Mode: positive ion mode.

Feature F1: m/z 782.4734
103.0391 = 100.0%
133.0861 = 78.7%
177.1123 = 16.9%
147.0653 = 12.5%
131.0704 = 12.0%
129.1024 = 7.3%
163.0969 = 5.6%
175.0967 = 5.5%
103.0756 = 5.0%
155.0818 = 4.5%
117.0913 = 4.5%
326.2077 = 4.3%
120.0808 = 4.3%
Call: Fragments with one fitting formula: 163.0969 C7H15O4+, 147.0653 C6H11O4+, 133.0861 C6H13O3+, 131.0704 C6H11O3+, 103.0756 C5H11O2+, 103.0391 C4H7O3+. Possible markers: 133.0861 (polyethylene glycol unit). No confident formula. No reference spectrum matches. RT 3.3 min.

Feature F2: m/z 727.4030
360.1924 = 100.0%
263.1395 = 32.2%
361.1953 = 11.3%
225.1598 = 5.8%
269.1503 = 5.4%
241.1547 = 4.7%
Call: No confident formula. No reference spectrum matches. RT 4.5 min.

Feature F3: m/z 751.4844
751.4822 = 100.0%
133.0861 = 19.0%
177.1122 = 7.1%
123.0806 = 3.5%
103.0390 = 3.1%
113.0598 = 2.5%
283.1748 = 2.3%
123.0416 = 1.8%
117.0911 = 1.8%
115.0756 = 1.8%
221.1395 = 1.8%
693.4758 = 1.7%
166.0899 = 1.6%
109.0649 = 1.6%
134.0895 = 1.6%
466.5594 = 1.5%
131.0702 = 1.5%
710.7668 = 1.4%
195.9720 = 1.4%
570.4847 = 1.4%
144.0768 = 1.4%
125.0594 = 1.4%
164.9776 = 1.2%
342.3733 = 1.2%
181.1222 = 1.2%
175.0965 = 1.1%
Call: Ion formula probably C38H71O14+. Confidence 0.54. RT 7.7 min.
Annotated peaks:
  103.0390: C4H7O3+
  109.0649: C7H9O+
  113.0598: C6H9O2+
  115.0756: C6H11O2+
  117.0911: C6H13O2+
  123.0806: C8H11O+
  125.0594: C7H9O2+
  131.0702: C6H11O3+
  133.0861: C6H13O3+
  175.0965: C8H15O4+
  177.1122: C8H17O4+
  181.1222: C11H17O2+
  221.1395: C10H21O5+
  283.1748: C12H27O7+
  751.4822: C38H71O14+ precursor
Chance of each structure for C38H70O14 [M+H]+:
  0.19 CCCCCCCCC(O)(COCCOCCOCCOCCOCCOCCOCCOCCOCCOCCOCCO)Oc1ccccc1
  0.03 CCCCCCCCCCCCC(C)(C(=O)OCC1COCCOCCOCCOCCO1)C(=O)OCC1COCCOCCOCCOCCO1
  0.78 none of these

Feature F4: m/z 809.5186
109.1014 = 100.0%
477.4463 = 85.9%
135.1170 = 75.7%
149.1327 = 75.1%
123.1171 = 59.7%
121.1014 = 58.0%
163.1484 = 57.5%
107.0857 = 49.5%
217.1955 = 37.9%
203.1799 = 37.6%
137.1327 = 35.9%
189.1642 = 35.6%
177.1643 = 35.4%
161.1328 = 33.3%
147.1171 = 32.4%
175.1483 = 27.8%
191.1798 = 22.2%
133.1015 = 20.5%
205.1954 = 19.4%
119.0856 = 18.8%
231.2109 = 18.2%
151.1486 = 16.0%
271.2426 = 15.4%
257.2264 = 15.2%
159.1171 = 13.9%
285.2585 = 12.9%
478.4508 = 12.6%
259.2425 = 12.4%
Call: Fragments with one fitting formula: 163.1484 C12H19+, 161.1328 C12H17+, 159.1171 C12H15+, 151.1486 C11H19+, 149.1327 C11H17+, 147.1171 C11H15+, 137.1327 C10H17+, 135.1170 C10H15+, 133.1015 C10H13+, 123.1171 C9H15+, 121.1014 C9H13+, 119.0856 C9H11+, 109.1014 C8H13+, 107.0857 C8H11+. No confident formula. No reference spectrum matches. RT 6.0 min.

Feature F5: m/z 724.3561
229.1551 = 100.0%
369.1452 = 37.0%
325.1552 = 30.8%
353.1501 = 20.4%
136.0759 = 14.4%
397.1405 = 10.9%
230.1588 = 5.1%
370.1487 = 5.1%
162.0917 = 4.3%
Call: Fragments with one fitting formula: 136.0759 C8H10NO+. No confident formula. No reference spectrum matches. RT 4.3 min.

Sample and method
Organism or sample type: Variovorax sp. GV004
Acquired on: Q Exactive
Preparation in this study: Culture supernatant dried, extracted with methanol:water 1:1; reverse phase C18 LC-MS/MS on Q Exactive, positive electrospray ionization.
Material: culture supernatant
Method: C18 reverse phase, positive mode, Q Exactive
Strain: Variovorax sp. GV004
Medium: R2A
Extract: methanol-water (1:1)
Project: Populus trees 153 microbial isolates
Repository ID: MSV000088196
